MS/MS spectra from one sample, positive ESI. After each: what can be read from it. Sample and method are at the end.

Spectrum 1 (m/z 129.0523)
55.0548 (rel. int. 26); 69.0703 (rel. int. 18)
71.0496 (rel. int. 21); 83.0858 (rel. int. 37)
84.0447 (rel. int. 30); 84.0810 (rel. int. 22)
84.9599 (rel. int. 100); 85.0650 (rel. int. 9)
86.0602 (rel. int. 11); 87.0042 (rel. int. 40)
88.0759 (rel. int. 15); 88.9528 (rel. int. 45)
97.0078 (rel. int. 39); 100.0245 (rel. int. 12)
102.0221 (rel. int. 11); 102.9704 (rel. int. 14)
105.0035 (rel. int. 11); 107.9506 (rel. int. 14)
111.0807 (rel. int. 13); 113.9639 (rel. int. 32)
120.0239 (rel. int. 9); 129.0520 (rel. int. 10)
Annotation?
Neutral losses: C3H6 to 87.0042. By mass alone: 84.0447 C4H6NO+. Often a marker: 84.0447 (glutamate or glutamine fragment); isomers are possible. Retention 57 s.

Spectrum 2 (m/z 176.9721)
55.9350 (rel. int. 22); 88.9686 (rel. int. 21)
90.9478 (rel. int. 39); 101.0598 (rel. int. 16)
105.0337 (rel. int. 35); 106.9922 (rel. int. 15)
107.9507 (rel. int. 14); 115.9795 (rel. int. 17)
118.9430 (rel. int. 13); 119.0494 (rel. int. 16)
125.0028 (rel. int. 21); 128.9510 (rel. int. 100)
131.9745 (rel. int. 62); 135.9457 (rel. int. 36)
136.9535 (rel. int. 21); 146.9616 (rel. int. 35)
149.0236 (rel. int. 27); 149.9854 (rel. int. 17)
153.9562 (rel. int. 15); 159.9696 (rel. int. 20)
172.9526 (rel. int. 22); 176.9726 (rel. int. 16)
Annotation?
Reads as inorganic or metal-containing ion. Confidence 0.80. Retention 54 s.

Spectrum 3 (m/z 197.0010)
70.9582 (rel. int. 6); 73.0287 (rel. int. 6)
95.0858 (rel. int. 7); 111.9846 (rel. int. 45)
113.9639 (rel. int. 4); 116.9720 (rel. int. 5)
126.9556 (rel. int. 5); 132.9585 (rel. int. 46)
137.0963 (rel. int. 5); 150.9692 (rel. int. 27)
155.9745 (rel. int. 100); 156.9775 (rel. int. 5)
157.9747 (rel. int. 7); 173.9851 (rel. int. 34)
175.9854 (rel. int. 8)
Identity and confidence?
Reads as inorganic or metal-containing ion. Confidence 0.80. Retention 52 s.

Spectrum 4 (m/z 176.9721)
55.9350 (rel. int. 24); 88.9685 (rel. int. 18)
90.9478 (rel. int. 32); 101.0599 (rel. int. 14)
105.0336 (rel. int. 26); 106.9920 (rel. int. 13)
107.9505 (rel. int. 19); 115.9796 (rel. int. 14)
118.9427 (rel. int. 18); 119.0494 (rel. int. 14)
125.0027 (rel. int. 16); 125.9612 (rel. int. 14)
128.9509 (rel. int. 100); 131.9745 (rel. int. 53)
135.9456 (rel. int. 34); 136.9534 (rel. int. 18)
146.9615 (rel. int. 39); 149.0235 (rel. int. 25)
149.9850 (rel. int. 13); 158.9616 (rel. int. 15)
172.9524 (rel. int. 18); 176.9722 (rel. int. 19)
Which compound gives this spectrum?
Reads as inorganic or metal-containing ion. Confidence 0.80. Retention 65 s.

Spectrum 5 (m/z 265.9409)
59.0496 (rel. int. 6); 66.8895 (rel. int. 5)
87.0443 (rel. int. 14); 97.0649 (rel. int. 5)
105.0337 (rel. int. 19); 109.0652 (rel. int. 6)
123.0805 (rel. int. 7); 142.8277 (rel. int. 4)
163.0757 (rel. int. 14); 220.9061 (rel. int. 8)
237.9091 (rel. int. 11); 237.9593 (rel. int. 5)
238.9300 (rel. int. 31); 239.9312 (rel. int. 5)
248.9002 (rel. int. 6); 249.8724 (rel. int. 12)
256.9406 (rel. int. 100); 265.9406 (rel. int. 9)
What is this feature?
Neutral losses: HCN to 238.9300, C2H4 to 237.9091. By mass alone: 59.0496 C3H7O+. Retention 54 s.

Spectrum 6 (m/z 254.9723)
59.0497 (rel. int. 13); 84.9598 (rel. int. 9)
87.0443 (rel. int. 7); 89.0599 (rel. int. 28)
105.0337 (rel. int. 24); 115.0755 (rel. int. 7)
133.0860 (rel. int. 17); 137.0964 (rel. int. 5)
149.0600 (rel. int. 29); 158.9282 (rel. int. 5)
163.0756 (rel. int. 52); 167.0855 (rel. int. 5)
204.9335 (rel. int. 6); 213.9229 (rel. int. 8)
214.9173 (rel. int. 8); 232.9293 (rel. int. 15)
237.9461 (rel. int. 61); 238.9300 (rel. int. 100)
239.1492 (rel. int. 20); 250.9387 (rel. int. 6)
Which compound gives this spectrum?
Neutral losses: NH3 to 237.9461. Retention 59 s.

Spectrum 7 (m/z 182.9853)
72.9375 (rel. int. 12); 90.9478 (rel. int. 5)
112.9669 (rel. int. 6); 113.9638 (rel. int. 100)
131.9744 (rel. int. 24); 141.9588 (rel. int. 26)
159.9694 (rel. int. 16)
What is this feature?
Reads as inorganic or metal-containing ion. Confidence 0.80. Retention 60 s.

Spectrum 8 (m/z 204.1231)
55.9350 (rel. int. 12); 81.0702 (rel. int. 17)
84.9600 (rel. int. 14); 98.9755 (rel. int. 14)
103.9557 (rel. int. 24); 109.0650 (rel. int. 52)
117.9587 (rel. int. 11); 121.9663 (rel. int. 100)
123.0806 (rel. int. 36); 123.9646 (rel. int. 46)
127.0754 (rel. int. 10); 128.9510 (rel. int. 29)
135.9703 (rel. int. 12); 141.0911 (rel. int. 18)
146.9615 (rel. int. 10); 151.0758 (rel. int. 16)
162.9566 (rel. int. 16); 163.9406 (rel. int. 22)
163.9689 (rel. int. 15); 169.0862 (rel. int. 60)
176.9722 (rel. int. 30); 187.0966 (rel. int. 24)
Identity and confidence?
C9H18NO4+; most likely C9H14O4 as [M+NH4]+. No structure assigned. Much of the strong signal is not assigned to this ion. Retention 53 s.

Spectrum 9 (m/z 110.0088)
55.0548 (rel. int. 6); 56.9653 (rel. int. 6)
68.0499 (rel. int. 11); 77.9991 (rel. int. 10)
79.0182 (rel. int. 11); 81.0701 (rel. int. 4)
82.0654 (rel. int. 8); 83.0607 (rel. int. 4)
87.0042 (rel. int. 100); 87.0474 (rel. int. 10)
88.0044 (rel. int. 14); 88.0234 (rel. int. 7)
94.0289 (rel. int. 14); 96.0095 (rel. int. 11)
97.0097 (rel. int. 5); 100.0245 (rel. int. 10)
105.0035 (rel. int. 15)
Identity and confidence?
Reads as magnesium adduct ion (MgC3H4NO2+). A better scan would help confirm this. Confidence 0.92. Retention 57 s.

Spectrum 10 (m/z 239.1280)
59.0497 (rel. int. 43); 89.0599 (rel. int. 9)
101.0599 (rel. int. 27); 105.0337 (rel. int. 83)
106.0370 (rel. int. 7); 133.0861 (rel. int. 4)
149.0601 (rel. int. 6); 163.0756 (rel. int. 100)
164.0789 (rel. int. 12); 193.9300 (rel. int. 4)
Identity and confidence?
Tentative composition C13H19O4+. Confidence 0.71. Retention 61 s.
Peaks: 59.0497 = C3H7O+; 89.0599 = C4H9O2+; 101.0599 = C5H9O2+; 105.0337 = C7H5O+; 133.0861 = C6H13O3+; 149.0601 = C9H9O2+ (C4H10O2 lost); 163.0756 = C10H11O2+ (C3H8O2 lost)

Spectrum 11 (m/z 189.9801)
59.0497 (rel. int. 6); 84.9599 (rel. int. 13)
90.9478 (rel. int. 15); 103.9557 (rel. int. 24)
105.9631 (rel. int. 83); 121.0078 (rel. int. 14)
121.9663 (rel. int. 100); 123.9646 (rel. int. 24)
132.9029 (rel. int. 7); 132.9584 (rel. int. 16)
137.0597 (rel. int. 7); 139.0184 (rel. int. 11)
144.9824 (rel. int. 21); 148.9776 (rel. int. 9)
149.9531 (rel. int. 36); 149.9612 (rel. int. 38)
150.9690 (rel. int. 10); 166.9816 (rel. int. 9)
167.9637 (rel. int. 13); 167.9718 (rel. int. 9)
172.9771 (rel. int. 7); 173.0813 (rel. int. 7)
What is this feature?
Reads as inorganic or metal-containing ion. Confidence 0.80. Retention 55 s.

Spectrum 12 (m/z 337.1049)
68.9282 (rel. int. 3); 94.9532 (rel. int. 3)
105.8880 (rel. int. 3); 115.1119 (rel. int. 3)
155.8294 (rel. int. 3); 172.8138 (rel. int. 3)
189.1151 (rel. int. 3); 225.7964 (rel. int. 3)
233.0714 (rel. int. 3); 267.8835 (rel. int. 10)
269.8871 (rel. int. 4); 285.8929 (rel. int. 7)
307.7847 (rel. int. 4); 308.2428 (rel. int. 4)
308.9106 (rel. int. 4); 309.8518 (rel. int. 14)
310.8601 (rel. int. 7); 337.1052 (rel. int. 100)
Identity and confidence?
Composition C18H18NaO5+; not identified further. This ion alone may not settle the call. Retention 55 s.

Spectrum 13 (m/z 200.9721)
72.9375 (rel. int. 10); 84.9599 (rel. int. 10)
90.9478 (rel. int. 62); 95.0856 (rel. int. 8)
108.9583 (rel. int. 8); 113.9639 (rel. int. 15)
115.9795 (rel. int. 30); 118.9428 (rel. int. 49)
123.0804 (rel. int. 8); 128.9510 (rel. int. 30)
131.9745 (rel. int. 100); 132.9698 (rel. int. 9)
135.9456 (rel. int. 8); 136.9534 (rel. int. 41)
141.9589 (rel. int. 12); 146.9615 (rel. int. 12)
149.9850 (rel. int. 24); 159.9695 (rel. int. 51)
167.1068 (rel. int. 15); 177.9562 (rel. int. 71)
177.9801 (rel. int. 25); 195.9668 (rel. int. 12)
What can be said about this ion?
Reads as inorganic or metal-containing ion. Confidence 0.80. Retention 62 s.

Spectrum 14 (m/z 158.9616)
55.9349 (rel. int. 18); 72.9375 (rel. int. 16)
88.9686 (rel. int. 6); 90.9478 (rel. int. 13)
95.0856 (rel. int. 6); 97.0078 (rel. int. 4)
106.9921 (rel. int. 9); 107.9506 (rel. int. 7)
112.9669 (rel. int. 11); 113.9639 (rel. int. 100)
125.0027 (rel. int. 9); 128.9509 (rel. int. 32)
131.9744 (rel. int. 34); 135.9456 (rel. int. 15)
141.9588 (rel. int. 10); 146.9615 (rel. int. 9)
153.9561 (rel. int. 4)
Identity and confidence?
Reads as inorganic or metal-containing ion. Confidence 0.80. Retention 56 s.

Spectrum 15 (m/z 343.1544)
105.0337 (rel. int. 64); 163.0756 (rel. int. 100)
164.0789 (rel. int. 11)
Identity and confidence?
Tentatively Di(propylene glycol) dibenzoate, CC(COCC(C)OC(=O)c1ccccc1)OC(=O)c1ccccc1 (C20H22O5, [M+H]+). Confidence 0.61. Retention 51 s.
Candidates for C20H22O5 [M+H]+, with the chance of each: Di(propylene glycol) dibenzoate, CC(COCC(C)OC(=O)c1ccccc1)OC(=O)c1ccccc1 (61%); 2-(2-benzoyloxypropoxy)propyl benzoate, CC(COC(=O)c1ccccc1)OCC(C)OC(=O)c1ccccc1 (11%); 3-(3-benzoyloxypropoxy)propyl benzoate, O=C(OCCCOCCCOC(=O)c1ccccc1)c1ccccc1 (10%); 2-(1-benzoyloxypropan-2-yloxy)propyl benzoate, CC(COC(=O)c1ccccc1)OC(C)COC(=O)c1ccccc1 (9%); something else (9%)
Peaks: 105.0337 = C7H5O+; 163.0756 = C10H11O2+

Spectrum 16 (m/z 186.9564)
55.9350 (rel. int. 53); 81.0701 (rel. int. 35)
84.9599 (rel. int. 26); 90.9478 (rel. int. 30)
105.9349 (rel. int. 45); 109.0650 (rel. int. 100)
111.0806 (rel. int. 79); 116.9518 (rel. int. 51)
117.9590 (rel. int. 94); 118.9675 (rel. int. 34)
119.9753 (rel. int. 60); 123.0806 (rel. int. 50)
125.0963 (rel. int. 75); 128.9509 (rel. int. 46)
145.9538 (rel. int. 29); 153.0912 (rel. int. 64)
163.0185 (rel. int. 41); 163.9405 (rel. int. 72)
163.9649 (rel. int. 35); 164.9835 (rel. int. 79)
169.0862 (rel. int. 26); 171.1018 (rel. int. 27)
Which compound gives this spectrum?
Reads as inorganic or metal-containing ion. A better scan would help confirm this. Confidence 0.78. Retention 53 s.

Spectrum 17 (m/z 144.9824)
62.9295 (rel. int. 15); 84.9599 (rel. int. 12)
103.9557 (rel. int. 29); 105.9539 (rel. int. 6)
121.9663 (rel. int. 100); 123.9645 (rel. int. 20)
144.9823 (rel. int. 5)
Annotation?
Reads as inorganic or metal-containing ion. Confidence 0.80. Retention 55 s.

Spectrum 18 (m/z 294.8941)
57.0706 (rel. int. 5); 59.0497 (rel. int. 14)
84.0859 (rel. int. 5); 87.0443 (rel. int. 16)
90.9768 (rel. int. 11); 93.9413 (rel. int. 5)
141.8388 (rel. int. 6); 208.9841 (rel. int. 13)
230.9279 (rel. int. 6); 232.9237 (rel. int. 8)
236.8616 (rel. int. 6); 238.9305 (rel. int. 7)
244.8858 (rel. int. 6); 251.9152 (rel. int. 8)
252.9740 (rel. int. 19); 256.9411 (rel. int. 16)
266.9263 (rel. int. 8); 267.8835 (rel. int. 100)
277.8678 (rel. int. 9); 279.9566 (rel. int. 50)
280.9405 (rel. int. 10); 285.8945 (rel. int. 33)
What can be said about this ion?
Reads as inorganic or metal-containing ion. A better scan would help confirm this. Confidence 0.78. Retention 58 s.

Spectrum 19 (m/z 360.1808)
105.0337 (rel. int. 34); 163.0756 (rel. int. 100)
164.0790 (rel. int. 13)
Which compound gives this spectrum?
Tentatively Di(propylene glycol) dibenzoate, CC(COCC(C)OC(=O)c1ccccc1)OC(=O)c1ccccc1 (C20H22O5, [M+NH4]+). Likely class: Benzene and substituted derivatives. Confidence 0.63. Retention 59 s.
Candidates for C20H22O5 [M+NH4]+, with the chance of each: Di(propylene glycol) dibenzoate, CC(COCC(C)OC(=O)c1ccccc1)OC(=O)c1ccccc1 (63%); 2-(2-benzoyloxypropoxy)propyl benzoate, CC(COC(=O)c1ccccc1)OCC(C)OC(=O)c1ccccc1 (14%); 2-(1-benzoyloxypropan-2-yloxy)propyl benzoate, CC(COC(=O)c1ccccc1)OC(C)COC(=O)c1ccccc1 (6%); 3-(3-benzoyloxypropoxy)propyl benzoate, O=C(OCCCOCCCOC(=O)c1ccccc1)c1ccccc1 (4%); something else (13%)
Peaks: 105.0337 = C7H5O+; 163.0756 = C10H11O2+

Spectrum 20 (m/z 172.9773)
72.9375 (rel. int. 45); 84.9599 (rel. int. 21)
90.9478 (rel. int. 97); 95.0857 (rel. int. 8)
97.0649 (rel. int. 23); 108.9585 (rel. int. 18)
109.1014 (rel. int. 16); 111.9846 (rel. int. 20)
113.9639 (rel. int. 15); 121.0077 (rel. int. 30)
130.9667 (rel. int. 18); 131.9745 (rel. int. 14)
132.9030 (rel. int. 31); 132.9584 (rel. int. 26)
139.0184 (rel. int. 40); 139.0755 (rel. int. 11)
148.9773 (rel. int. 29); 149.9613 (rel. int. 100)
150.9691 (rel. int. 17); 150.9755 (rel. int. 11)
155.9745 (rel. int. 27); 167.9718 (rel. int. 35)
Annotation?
Reads as inorganic or metal-containing ion. Confidence 0.80. Retention 56 s.

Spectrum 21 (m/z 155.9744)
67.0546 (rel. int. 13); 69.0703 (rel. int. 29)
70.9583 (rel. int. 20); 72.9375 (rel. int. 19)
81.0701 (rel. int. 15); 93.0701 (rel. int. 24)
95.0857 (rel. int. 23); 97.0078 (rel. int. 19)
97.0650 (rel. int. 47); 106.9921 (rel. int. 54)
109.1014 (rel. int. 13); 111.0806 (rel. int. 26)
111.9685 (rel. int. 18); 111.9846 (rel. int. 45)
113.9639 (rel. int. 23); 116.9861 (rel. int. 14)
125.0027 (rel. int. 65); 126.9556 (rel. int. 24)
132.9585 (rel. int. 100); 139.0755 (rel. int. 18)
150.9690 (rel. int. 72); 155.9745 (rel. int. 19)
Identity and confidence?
Reads as iron adduct ion (FeC4H6NO2+). Confidence 0.97. Retention 61 s.

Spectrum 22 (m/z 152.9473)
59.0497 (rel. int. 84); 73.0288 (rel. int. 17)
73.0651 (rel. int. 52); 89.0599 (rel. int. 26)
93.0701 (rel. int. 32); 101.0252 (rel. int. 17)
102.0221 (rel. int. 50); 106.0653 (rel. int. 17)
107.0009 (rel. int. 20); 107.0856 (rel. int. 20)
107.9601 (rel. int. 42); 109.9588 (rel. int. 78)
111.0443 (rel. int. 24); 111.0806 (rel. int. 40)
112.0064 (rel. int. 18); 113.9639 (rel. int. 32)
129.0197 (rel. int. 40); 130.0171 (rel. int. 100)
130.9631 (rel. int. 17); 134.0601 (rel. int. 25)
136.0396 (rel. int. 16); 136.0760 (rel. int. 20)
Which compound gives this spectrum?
Not annotated. Retention 60 s.

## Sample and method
Mass spectrometer: Q Exactive
Study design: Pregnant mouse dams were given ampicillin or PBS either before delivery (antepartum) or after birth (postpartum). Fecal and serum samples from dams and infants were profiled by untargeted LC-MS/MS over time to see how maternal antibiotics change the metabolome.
Method: C18 positive mode DDA Q Exactive
Run type: blank
Study: Maternal Infant Mouse Antibiotics
Tags: antibiotics, milk
Accession: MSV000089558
